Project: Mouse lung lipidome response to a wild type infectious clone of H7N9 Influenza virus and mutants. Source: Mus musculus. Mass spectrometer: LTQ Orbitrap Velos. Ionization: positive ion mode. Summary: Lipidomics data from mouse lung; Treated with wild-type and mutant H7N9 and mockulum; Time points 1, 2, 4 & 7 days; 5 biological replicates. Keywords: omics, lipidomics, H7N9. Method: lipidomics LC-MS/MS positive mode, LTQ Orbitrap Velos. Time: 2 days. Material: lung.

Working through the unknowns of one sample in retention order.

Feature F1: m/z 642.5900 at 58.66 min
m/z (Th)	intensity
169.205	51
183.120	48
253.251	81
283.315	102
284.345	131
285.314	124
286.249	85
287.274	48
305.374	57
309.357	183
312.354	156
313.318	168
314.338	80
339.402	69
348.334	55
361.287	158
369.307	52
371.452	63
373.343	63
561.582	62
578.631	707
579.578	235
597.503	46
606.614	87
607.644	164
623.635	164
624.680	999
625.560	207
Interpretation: Best ion formula, uncertain: C39H78NO5+. The selected precursor is its M+2 isotope peak.

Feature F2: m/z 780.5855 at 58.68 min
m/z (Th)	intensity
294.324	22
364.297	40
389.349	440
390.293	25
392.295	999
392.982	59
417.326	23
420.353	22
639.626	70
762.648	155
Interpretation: Best ion formula, uncertain: C45H83NO7P+.

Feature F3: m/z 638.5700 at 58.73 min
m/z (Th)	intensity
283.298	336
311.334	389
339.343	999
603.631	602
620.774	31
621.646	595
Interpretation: Composition C39H76NO5+; not identified further. A better scan would help confirm this. Much of the strong signal is not assigned to this ion.

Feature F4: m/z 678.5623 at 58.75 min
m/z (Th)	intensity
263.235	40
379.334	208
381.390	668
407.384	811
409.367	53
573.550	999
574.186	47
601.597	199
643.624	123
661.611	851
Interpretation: Composition C41H76NO6+; not identified further. A better scan would help confirm this. Much of the strong signal is not assigned to this ion.

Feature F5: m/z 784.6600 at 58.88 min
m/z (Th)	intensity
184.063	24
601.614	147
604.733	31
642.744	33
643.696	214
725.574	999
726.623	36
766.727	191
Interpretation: Composition C46H90NO8+; not identified further. A better scan would help confirm this.

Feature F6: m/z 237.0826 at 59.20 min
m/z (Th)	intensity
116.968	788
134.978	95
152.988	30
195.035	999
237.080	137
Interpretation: Likely calcium adduct ion: CaC8H21O3S+.

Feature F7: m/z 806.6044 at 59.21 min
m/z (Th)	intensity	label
91.054	62	C7H7+
93.070	61	C7H9+
95.085	79	C7H11+
105.070	52	C8H9+
107.085	56	C8H11+
109.101	42	C8H13+
117.069	37
119.085	78	C9H11+
121.101	65	C9H13+
131.085	54	C10H11+
133.101	53	C10H13+
145.100	37
147.116	37
184.072	999	C5H15NO4P+
185.076	49
203.178	41	C15H23+
294.314	36
322.345	57	C22H44N+
348.361	53	C24H46N+
361.272	176	C23H37O3+
386.275	42
387.287	270	C25H39O3+
389.304	63	C25H41O3+
392.291	54	C20H43NO4P+
415.319	172	C27H43O3+
417.334	70	C27H45O3+
420.322	73	C22H47NO4P+
446.337	97	C24H49NO4P+
Interpretation: Best ion formula, uncertain: C47H85NO7P+.

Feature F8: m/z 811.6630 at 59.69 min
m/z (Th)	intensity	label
184.027	602	C8H9O3P+•
627.622	133
628.625	118
751.623	999	C45H86NO5P+•
752.601	724	C45H85O6P+•
793.731	131
Interpretation: Probably SM 42:3;O2, C47H91N2O6P, as [M+H]+. A better scan would help confirm this.
